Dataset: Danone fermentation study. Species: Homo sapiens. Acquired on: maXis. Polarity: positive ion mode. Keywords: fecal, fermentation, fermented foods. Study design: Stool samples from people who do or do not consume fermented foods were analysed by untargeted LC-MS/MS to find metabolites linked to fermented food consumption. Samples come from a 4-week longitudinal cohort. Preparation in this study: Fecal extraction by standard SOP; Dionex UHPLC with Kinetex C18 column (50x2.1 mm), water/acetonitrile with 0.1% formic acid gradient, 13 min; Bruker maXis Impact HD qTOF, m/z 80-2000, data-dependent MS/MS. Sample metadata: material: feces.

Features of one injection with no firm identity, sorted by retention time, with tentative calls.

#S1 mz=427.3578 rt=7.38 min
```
81.0694, 5.0 [C6H9+]
83.0849, 6.3 [C6H11+]
85.1018, 3.2
95.0864, 6.5 [C7H11+]
97.1009, 8.2 [C7H13+]
107.0862, 2.7
111.0820, 2.6
111.1158, 4.3
123.1151, 2.7
149.0950, 4.8
163.1118, 2.8
165.0914, 100.0 [C10H13O2+]
166.0936, 17.6
175.1099, 5.4
177.0912, 7.9 [C11H13O2+]
178.0949, 3.4
179.1120, 3.0
191.1049, 10.1
203.1058, 2.9
205.1233, 16.3 [C13H17O2+]
219.1423, 5.5
231.1351, 2.6
233.1540, 3.4
275.2008, 3.4
275.2680, 2.6
289.2151, 3.2
301.2126, 4.2
317.2505, 2.8
345.2754, 6.2
359.2894, 3.4
399.3282, 5.3
399.3643, 3.0
411.3614, 4.3
425.2383, 4.5
425.3687, 2.9
427.3567, 88.9 [C29H47O2+ precursor]
```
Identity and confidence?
C29H47O2+; most likely C29H46O2 as [M+H]+. No structure assigned. Class: Prenol lipids. Confidence 0.76.
Candidates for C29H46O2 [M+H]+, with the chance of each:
0.45 CC(C)=CCCC(C)=CCCC(C)CCCC1(C)CCc2c(C)c(O)c(C)c(C)c2O1
0.07 C=CC(C(C)CCC=C(C)CCCC(C)C)C1(C)CCc2c(C)c(O)c(C)c(C)c2O1
0.06 CC(C)=CCCC(C)=CCCC(C)=CCCC(C)CCc1c(C)c(O)c(C)c(C)c1O
0.42 other

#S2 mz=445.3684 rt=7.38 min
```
81.0701, 4.6 [C6H9+]
83.0863, 9.6 [C6H11+]
85.1011, 6.4 [C6H13+]
109.1017, 5.3 [C8H13+]
111.1171, 14.7 [C8H15+]
119.0847, 6.4 [C9H11+]
121.1004, 6.4 [C9H13+]
125.1332, 4.2 [C9H17+]
149.0943, 10.3
163.1455, 4.7
165.0917, 100.0 [C10H13O2+]
166.0963, 7.0
175.0213, 4.4
189.1313, 4.0
191.1052, 15.8
203.1031, 5.5
205.1263, 11.3
206.1259, 5.2
215.7805, 4.7
217.1213, 5.3 [C14H17O2+]
218.1949, 5.7
219.1390, 4.4 [C14H19O2+]
225.0796, 4.7
231.1427, 10.7
275.1981, 4.5
343.2953, 4.2
345.2819, 10.6
346.2872, 5.2
372.3008, 4.8
397.3834, 4.0
411.3829, 4.8
427.2851, 8.4
427.3550, 93.7 [C29H47O2+ (H2O lost)]
428.3570, 30.9
429.3694, 5.7
443.3295, 7.7
```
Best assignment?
C29H49O3+; most likely C29H48O3 as [M+H]+. No structure assigned. A better scan would help confirm this. Confidence 0.77.

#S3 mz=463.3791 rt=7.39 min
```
83.0868, 3.7
111.1189, 3.6
149.0958, 9.0 [C10H13O+]
163.1152, 3.8
165.0908, 45.8 [C10H13O2+]
166.0958, 8.9
173.0972, 2.0
177.0904, 5.8 [C11H13O2+]
187.1112, 2.8
188.1211, 2.0
189.0897, 2.3
189.1266, 4.3 [C13H17O+]
191.1074, 6.7 [C12H15O2+]
201.1292, 2.2
203.1068, 2.8
205.1233, 7.9 [C13H17O2+]
219.1361, 3.5
231.1365, 4.9
245.1543, 2.3
261.1836, 2.1
345.2849, 3.8
427.3560, 100.0 [C29H47O2+ (2 H2O lost)]
428.3616, 40.6
429.3599, 2.9
445.3653, 5.3
```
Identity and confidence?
Tentatively Cc1c(C)c2c(c(C)c1O)CCC(C)(CCCC(C)CCCC(C)(O)CCCC(C)(C)O)O2 or a related isomer (C29H50O4, [M+H]+). Confidence 0.51.
Candidates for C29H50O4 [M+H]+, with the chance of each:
0.37 Cc1c(C)c2c(c(C)c1O)CCC(C)(CCCC(C)CCCC(C)(O)CCCC(C)(C)O)O2
0.10 CC1=C(C)C(=O)C(CCC(C)(O)CCCC(C)CCCC(C)CCCC(C)(C)O)=C(C)C1=O
0.09 Cc1c(C)c2c(c(C)c1O)CCC(C)(CCCC(C)CC(O)CC(C)CCCC(C)(C)O)O2
0.04 Cc1c(C)c2c(c(C)c1O)CC(O)C(C)(CCCC(C)CCCC(C)CCCC(C)CO)O2 (in silico)
0.40 other

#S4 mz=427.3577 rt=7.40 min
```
81.0699, 6.0 [C6H9+]
83.0854, 7.0 [C6H11+]
91.0554, 3.0
97.1033, 2.7
109.1017, 7.0 [C8H13+]
121.1010, 4.6 [C9H13+]
135.1190, 5.1
137.0966, 2.7
145.1013, 2.8
149.0943, 4.4
149.1314, 2.8
163.1096, 3.7
165.0911, 100.0 [C10H13O2+]
166.0952, 12.8
171.1185, 3.5
175.1082, 4.1
177.0898, 7.2
189.0961, 4.6
189.1272, 3.1
191.1023, 4.6
193.1927, 3.9
200.1090, 2.7
203.1016, 2.8
205.1261, 9.0
206.1255, 4.5
231.1421, 7.2
233.1507, 4.1
301.2132, 5.3
345.2736, 7.6
371.2939, 4.2 [C25H39O2+ (C4H8 lost)]
409.3400, 3.6
410.1427, 3.4
411.3716, 8.7
425.2401, 3.2
425.3423, 4.4
427.3562, 83.8 [C29H47O2+ precursor]
```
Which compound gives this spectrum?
C29H47O2+; most likely C29H46O2 as [M+H]+. No structure assigned. A better scan would help confirm this. Confidence 0.76.
Candidates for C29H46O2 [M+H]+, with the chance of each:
0.17 CC(C)=CCCC(C)=CCCC(C)CCCC1(C)CCc2c(C)c(O)c(C)c(C)c2O1
0.10 C=CC(C(C)CCC=C(C)CCCC(C)C)C1(C)CCc2c(C)c(O)c(C)c(C)c2O1
0.03 Cc1c(C)c2c(c(C)c1O)CCC(C)(CCCC(C)CC=CC(C)C=CCC(C)C)O2
0.70 other

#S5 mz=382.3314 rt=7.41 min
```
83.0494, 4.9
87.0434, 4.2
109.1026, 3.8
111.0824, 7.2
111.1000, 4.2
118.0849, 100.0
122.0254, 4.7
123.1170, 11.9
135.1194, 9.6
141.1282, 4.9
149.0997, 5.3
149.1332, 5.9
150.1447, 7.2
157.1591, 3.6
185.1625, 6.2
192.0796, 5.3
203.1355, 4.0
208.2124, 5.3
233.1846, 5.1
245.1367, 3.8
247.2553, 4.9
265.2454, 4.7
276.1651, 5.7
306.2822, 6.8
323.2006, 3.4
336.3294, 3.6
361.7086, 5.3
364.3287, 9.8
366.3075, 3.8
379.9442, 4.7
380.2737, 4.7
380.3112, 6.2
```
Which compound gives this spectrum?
Fragments with one fitting formula: 149.1332 C11H17+, 123.1170 C9H15+. Formula: undetermined. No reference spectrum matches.

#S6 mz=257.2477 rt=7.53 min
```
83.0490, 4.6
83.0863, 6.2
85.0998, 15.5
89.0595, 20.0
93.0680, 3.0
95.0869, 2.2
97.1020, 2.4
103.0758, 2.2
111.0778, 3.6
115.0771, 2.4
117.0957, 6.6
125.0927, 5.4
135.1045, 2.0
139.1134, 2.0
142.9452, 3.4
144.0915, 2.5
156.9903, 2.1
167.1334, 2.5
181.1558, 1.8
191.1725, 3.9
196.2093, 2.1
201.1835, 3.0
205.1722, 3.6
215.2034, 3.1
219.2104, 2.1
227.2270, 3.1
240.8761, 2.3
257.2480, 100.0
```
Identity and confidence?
C16H33O2+; most likely C16H32O2 as [M+H]+. No structure assigned.

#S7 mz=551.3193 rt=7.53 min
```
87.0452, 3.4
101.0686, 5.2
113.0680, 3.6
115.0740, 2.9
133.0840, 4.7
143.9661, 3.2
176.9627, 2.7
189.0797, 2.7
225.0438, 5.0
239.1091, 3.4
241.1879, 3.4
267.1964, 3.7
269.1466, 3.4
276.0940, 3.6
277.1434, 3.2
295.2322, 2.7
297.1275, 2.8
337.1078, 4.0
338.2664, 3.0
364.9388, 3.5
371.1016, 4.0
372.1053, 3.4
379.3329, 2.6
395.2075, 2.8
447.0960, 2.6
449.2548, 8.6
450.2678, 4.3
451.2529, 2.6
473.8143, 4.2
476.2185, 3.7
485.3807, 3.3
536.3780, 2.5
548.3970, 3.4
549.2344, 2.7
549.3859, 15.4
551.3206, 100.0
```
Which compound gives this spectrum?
Tentative composition C28H48NaO9+. Another ion of the same compound would help confirm this.

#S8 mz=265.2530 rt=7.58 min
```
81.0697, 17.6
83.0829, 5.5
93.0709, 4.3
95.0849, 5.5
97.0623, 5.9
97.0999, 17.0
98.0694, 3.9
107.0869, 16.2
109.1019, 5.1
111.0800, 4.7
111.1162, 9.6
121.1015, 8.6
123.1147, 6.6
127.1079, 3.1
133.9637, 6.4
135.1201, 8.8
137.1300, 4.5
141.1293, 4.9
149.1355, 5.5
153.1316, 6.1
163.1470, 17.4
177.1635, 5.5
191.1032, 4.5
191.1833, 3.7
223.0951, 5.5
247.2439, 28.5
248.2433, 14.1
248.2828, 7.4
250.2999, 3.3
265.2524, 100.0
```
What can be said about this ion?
Composition C18H33O+; not identified further.

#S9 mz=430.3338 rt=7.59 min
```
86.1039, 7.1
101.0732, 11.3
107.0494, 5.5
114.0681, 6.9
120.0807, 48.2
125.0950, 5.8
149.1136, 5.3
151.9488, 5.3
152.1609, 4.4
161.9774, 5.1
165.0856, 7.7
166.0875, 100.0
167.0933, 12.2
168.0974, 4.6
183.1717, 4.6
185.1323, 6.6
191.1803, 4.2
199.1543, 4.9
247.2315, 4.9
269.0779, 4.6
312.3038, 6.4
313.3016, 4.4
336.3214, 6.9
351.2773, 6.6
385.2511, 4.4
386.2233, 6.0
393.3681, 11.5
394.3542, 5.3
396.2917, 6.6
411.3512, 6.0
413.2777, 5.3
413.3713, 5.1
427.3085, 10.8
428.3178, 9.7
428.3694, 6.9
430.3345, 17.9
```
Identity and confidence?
Tentative composition C27H44NO3+.

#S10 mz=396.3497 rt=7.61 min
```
86.0961, 48.1 [C5H12N+]
107.0899, 2.5
119.0819, 2.2
123.1170, 2.2
132.1012, 100.0 [C6H14NO2+]
133.1034, 6.4
135.1227, 3.0
247.2522, 2.3
265.2511, 2.6
309.3248, 2.6
350.1853, 2.8
350.3426, 6.7 [C23H44NO+ (CH2O2 lost)]
351.3490, 2.9
369.1989, 3.1
377.3272, 2.7
378.3431, 3.5
379.3016, 2.4
394.2885, 4.1
396.3481, 24.1 [C24H46NO3+ precursor]
```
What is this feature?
C24H46NO3+; most likely C24H45NO3 as [M+H]+. No structure assigned. Class: Carboxylic acids and derivatives. Confidence 0.95.

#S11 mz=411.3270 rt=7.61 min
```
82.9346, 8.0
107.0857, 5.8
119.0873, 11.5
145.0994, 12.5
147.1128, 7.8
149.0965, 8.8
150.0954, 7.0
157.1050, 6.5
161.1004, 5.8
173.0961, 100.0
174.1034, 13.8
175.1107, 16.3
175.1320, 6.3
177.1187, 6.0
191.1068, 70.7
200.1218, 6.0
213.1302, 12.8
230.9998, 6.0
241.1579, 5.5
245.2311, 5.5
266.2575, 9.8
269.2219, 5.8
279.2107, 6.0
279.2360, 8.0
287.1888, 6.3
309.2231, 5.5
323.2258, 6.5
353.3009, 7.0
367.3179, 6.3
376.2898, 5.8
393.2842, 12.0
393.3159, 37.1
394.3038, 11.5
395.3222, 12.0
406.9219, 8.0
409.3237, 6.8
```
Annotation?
Neutral losses: H2O to 393.3159. Ranked ion formulas (unconfirmed): C28H43O2+ 0.77. Assuming C28H43O2+: fragment formulas: 393.3159 C28H41O+, 279.2107 C21H27+, 241.1579 C17H21O+, 191.1068 C12H15O2+, 173.0961 C12H13O+, 149.0965 C10H13O+, 107.0857 C8H11+. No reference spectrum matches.

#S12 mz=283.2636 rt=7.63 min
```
79.0520, 10.2
81.0687, 31.1
83.0861, 21.8 [C6H11+]
85.1008, 42.7 [C6H13+]
93.0696, 14.5 [C7H9+]
95.0847, 33.2 [C7H11+]
97.0645, 23.9 [C6H9O+]
97.1011, 37.6 [C7H13+]
107.0865, 21.9 [C8H11+]
109.1013, 17.5 [C8H13+]
111.0795, 15.6 [C7H11O+]
111.1170, 17.8 [C8H15+]
113.1310, 14.6
121.1025, 31.6
125.0954, 20.3 [C8H13O+]
127.1479, 9.3 [C9H19+]
129.0923, 12.4
135.1159, 25.6 [C10H15+]
139.1131, 28.6
143.1070, 17.7 [C8H15O2+]
149.1334, 31.5 [C11H17+]
153.1280, 23.7 [C10H17O+]
163.1491, 19.5
167.1449, 31.3
171.1393, 9.6
177.1646, 23.7
181.1602, 26.0
185.1498, 10.5
195.1679, 8.4
199.1690, 14.3 [C12H23O2+ (C6H12 lost)]
209.1878, 8.4
247.2422, 44.5 [C18H31+ (2 H2O lost)]
248.2461, 16.9
265.2529, 100.0 [C18H33O+ (H2O lost)]
266.2555, 33.0
283.2611, 28.5 [C18H35O2+ precursor]
```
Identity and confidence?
Composition C18H35O2+; not identified further. A better scan would help confirm this. Confidence 0.98.

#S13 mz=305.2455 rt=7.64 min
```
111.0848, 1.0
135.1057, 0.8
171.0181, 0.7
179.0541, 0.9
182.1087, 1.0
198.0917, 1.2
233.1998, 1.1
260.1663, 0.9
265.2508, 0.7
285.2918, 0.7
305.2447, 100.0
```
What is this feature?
Composition C18H34NaO2+; not identified further. Another ion of the same compound would help confirm this.

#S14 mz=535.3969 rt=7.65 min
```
87.0445, 0.9
101.0618, 1.0
133.0844, 0.9
133.1048, 1.0
149.1360, 1.5
195.1044, 1.2
250.9973, 1.0
275.2026, 3.7
280.7475, 0.9
281.1767, 1.5
282.2778, 2.5
283.1877, 25.1 [C14H28NaO4+]
284.1918, 4.1
284.2209, 1.1
285.2062, 0.9
299.2991, 1.0
309.2054, 1.0
311.2218, 5.6 [C18H31O4+]
312.2221, 1.3
313.2409, 1.1
377.3238, 0.9
393.2069, 3.2
407.2361, 1.0
407.3071, 1.2
447.2185, 1.0
448.0538, 1.1
494.3369, 1.1
495.3427, 2.0
507.2746, 1.2
508.2740, 1.1
519.3682, 1.2 [C29H52NaO6+ (CH4 lost)]
532.3663, 1.3
533.2659, 2.1
533.3148, 2.3
533.3785, 13.7
535.3965, 100.0 [C30H56NaO6+ precursor]
```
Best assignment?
Tentative composition C30H56NaO6+. Confidence 0.57.

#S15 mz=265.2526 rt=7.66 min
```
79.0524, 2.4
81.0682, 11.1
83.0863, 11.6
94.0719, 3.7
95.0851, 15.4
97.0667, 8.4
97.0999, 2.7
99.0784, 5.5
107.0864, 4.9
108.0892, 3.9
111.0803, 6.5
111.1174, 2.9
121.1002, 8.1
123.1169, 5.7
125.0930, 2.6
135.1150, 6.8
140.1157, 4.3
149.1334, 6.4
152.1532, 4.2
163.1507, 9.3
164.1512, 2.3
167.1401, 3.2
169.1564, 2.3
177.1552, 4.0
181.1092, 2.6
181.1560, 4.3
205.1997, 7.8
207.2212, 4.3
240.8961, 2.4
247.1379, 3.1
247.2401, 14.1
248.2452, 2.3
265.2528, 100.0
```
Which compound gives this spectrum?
Composition C18H33O+; not identified further.
